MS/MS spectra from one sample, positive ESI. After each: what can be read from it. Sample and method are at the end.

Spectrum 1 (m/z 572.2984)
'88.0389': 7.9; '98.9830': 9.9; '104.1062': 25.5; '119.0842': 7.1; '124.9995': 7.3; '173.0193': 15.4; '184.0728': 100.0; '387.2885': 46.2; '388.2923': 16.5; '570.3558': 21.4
Tentatively the lipid LPS 22:5 (C28H46NO9P, [M+H]+). (p = 0.55). Elutes at 7.0 min.
Peak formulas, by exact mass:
m/z 88.0389 C3H6NO2+
m/z 98.9830 H4O4P+
m/z 104.1062 C5H14NO+
m/z 119.0842 C9H11+
m/z 124.9995 C2H6O4P+
m/z 173.0193 C3H10O6P+
m/z 184.0728 C5H15NO4P+
m/z 387.2885 C25H39O3+

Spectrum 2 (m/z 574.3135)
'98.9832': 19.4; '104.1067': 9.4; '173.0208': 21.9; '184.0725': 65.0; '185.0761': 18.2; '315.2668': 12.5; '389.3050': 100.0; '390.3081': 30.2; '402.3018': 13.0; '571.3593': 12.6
By mass alone: 104.1067 C5H14NO+. Elutes at 7.1 min.

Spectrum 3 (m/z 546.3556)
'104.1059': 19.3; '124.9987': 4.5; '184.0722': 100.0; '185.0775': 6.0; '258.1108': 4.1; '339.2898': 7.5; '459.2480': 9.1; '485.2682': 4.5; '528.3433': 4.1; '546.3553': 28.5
Likely the lipid LPC 20:3 (C28H52NO7P, [M+H]+). (p = 0.72). Elutes at 7.0 min.
Peak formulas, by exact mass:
m/z 104.1059 C5H14NO+
m/z 124.9987 C2H6O4P+
m/z 184.0722 C5H15NO4P+
m/z 258.1108 C15H16NO3+
m/z 459.2480 C23H40O7P+ (loss of C5H13N)
m/z 528.3433 C28H51NO6P+ (loss of H2O)
m/z 546.3553 C28H53NO7P+ (precursor)

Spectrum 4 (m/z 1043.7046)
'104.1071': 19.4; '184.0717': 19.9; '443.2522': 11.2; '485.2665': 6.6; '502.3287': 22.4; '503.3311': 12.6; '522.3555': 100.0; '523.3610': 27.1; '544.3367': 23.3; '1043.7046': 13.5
The ion is C52H105N2O14P2+. Much of the strong signal is not assigned to this ion. Elutes at 7.2 min.

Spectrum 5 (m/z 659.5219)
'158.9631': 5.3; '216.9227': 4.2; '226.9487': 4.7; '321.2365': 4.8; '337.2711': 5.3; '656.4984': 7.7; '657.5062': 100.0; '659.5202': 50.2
Ion formula probably C39H72NaO6+. The call may need more than this one scan. Elutes at 10.9 min.

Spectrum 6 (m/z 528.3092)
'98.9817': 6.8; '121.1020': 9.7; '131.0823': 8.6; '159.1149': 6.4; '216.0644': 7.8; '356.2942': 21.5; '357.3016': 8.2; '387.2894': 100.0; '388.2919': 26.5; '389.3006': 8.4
Ion formula probably C27H47NO7P+. This scan alone may not settle the call. Elutes at 7.1 min.

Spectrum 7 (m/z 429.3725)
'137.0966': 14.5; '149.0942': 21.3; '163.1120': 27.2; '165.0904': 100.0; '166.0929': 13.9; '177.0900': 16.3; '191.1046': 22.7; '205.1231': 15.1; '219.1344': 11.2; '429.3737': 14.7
Ranked ion formulas (unconfirmed): C29H49O2+, score 0.29. Elutes at 10.6 min.

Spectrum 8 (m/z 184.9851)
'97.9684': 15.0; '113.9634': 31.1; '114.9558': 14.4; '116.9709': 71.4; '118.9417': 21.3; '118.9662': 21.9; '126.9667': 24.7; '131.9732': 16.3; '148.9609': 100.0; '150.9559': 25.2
Likely inorganic or metal-containing ion. (p = 0.80). Elutes at 13.3 min.

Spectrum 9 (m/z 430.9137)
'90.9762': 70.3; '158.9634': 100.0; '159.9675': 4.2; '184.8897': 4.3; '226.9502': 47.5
Probably not a sample metabolite as such: salt cluster ion, C6H6O12Na7+. (p = 0.84). Elutes at 13.2 min.

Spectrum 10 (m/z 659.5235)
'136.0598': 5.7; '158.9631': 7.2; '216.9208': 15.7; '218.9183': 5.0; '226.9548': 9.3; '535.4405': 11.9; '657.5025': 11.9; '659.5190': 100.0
Likely inorganic or metal-containing ion. (p = 0.80). Elutes at 11.2 min.

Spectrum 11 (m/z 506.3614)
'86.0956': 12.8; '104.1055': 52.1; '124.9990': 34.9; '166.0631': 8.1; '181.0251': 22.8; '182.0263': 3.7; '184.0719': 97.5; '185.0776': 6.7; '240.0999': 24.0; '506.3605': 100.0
Tentatively the lipid LPC O-18:2 (C26H52NO6P, [M+H]+). (p = 0.51). Elutes at 7.4 min.
Peak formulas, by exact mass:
m/z 86.0956 C5H12N+
m/z 104.1055 C5H14NO+
m/z 124.9990 C2H6O4P+
m/z 166.0631 C12H8N+
m/z 181.0251 C5H10O5P+
m/z 184.0719 C5H15NO4P+
m/z 506.3605 C26H53NO6P+ (precursor)

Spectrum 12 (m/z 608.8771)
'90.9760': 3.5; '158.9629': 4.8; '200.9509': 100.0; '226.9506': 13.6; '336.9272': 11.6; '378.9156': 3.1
Likely inorganic or metal-containing ion. (p = 0.80). Elutes at 13.2 min.

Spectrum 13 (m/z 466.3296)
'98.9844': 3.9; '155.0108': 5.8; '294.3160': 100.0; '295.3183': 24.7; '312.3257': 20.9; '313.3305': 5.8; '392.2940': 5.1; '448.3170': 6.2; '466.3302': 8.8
The ion is C23H49NO6P+. This scan alone may not settle the call. Elutes at 7.8 min.

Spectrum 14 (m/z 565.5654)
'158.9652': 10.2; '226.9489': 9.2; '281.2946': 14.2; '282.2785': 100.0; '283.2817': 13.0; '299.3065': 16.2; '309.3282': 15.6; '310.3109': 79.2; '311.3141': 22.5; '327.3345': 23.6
The ion is C36H73N2O2+. This scan alone may not settle the call. Elutes at 13.1 min.

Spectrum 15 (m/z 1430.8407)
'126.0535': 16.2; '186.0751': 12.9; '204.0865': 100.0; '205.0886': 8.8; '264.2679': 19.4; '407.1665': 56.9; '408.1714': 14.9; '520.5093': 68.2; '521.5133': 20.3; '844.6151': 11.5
The ion is C68H124N3O28+. Elutes at 9.3 min.

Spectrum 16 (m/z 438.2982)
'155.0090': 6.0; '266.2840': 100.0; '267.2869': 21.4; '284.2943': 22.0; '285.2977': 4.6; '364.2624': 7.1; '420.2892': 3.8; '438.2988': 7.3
Ion formula probably C21H45NO6P+. The call may need more than this one scan. Elutes at 7.1 min.

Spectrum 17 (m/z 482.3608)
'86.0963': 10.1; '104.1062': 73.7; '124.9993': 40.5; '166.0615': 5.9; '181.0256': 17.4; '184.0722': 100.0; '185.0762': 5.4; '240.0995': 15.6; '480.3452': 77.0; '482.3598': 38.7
Likely the lipid LPC O-16:0 (C24H52NO6P, [M+H]+). (p = 0.75). Elutes at 7.2 min.
Peak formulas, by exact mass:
m/z 86.0963 C5H12N+
m/z 104.1062 C5H14NO+
m/z 124.9993 C2H6O4P+
m/z 166.0615 C5H13NO3P+
m/z 181.0256 C5H10O5P+
m/z 184.0722 C5H15NO4P+
m/z 482.3598 C24H53NO6P+ (precursor)

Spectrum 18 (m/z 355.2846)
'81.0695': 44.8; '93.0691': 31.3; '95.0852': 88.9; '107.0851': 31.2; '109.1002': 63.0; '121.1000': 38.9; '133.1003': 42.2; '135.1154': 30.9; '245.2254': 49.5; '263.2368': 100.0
The ion is C21H39O4+. (p = 1.00). Elutes at 8.1 min.
Peak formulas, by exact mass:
m/z 81.0695 C6H9+
m/z 93.0691 C7H9+
m/z 95.0852 C7H11+
m/z 107.0851 C8H11+
m/z 109.1002 C8H13+
m/z 121.1000 C9H13+
m/z 133.1003 C10H13+
m/z 135.1154 C10H15+
m/z 245.2254 C18H29+

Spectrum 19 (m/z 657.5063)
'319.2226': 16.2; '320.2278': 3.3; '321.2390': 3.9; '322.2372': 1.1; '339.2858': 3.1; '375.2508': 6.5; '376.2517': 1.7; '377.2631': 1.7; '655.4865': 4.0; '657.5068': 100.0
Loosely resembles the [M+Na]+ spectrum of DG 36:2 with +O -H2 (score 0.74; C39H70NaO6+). Elutes at 11.0 min.

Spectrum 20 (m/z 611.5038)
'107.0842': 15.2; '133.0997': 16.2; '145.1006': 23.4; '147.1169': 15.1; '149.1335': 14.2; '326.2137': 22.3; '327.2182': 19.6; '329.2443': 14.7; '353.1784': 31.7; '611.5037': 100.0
By mass alone: 145.1006 C11H13+, 133.0997 C10H13+, 107.0842 C8H11+. Elutes at 8.6 min.

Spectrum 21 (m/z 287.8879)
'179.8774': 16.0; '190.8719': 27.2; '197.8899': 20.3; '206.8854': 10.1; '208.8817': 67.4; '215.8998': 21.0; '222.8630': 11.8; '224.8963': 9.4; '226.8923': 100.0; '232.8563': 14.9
Likely inorganic or metal-containing ion. (p = 0.80). Elutes at 13.3 min.

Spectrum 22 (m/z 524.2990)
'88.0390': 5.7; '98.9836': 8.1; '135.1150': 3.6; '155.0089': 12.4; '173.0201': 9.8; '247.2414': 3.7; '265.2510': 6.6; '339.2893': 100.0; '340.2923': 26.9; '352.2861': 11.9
The ion is C24H47NO9P+. Elutes at 7.0 min.

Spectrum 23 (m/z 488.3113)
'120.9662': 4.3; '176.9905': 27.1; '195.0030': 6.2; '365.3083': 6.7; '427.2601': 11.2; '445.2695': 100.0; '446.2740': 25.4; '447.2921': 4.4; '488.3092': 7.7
Ion formula probably C23H48NNaO6P+. This ion alone may not settle the call. Elutes at 7.8 min.

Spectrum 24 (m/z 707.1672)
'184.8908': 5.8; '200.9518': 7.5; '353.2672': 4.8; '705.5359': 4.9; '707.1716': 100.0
Likely siloxane background ion. This scan alone may not settle the call. (p = 0.93). Elutes at 10.0 min.

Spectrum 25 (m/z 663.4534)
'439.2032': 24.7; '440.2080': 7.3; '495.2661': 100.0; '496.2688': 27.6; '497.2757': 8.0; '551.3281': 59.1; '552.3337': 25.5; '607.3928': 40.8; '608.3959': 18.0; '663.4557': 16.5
Likely Tris(2,4-di-tert-butylphenyl)phosphate, CC(C)(C)c1ccc(OP(=O)(Oc2ccc(C(C)(C)C)cc2C(C)(C)C)Oc2ccc(C(C)(C)C)cc2C(C)(C)C)c(C(C)(C)C)c1 (C42H63O4P, [M+H]+). Elutes at 11.7 min.

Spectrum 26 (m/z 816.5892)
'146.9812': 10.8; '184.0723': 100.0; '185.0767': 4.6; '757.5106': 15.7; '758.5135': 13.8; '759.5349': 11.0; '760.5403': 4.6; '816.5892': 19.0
Ion formula probably C46H84NNaO7P+. Class: Glycerophospholipids. (p = 0.85). Elutes at 9.3 min.
Peak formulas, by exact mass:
m/z 146.9812 C2H5NaO4P+
m/z 757.5106 C43H75NaO7P+ (loss of C3H9N)
m/z 758.5135 C43H76NaO7P+•
m/z 816.5892 C46H84NNaO7P+ (precursor)

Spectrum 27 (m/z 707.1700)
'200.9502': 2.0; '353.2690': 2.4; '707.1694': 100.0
Likely siloxane background ion. This scan alone may not settle the call. (p = 0.93). Elutes at 10.0 min.

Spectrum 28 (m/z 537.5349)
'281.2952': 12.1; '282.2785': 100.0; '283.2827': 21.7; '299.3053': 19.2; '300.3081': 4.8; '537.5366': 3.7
Tentatively N-[2-(hexadecanoylamino)ethyl]hexadecanamide, CCCCCCCCCCCCCCCC(=O)NCCNC(=O)CCCCCCCCCCCCCCC or a related isomer (C34H68N2O2, [M+H]+). Class: Fatty Acyls. (p = 0.68). Elutes at 11.9 min.
Chance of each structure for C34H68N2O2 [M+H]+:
N-[2-(hexadecanoylamino)ethyl]hexadecanamide, CCCCCCCCCCCCCCCC(=O)NCCNC(=O)CCCCCCCCCCCCCCC, p=68%
something else, p=32%
Peak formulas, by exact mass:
m/z 282.2785 C18H36NO+
m/z 299.3053 C18H39N2O+
m/z 537.5366 C34H69N2O2+ (precursor)

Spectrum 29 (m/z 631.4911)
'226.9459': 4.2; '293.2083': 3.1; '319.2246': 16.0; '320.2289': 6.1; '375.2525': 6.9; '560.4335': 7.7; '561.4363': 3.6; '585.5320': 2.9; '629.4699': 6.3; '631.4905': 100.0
C37H68NaO6+; most likely C37H68O6 as [M+Na]+. No structure assigned. Elutes at 11.0 min.

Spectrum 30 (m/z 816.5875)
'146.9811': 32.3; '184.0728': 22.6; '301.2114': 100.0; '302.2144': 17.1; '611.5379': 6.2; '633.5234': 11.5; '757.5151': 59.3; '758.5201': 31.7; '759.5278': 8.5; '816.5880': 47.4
Likely the lipid PC O-38:5 (C46H84NO7P, [M+Na]+). (p = 0.74). Elutes at 8.9 min.
Peak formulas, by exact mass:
m/z 146.9811 C2H5NaO4P+
m/z 301.2114 C18H30NaO2+
m/z 611.5379 C41H71O3+
m/z 633.5234 C43H69O3+
m/z 758.5201 C43H76NaO7P+•
m/z 816.5880 C46H84NNaO7P+ (precursor)

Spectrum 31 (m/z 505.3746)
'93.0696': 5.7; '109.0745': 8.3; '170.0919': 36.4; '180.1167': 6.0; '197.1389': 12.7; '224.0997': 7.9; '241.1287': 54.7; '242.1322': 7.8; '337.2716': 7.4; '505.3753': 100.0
By mass alone: 109.0745 C6H9N2+, 93.0696 C7H9+. Elutes at 6.9 min.

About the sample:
Source given for the study: food metagenome
Instrument: maXis
Method: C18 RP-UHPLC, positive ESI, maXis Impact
Strain: Kroger brand
Material: ground meat
Extract: ethanol-water (19:1)
Title: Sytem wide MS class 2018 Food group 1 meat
